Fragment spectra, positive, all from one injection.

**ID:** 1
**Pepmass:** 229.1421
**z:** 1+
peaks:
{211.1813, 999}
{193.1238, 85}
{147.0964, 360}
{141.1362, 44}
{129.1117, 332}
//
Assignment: The ion is C12H21O4+. A better scan would help confirm this. Some main peaks are unassigned, so the spectrum may be mixed. Retention time: 7 s.

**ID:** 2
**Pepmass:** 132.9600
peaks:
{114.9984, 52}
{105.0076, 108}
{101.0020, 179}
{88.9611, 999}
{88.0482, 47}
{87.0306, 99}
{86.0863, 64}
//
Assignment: Likely inorganic or metal-containing ion. A better scan would help confirm this. Retention time: 11 s.

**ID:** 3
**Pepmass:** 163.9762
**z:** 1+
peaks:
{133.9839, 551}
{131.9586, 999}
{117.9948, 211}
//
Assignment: Likely inorganic or metal-containing ion. A better scan would help confirm this. Retention time: 13 s.

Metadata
Organism or sample type: Homo sapiens
Instrument: LTQ Orbitrap Velos (Thermo Scientific)
Material: maternal plasma
Data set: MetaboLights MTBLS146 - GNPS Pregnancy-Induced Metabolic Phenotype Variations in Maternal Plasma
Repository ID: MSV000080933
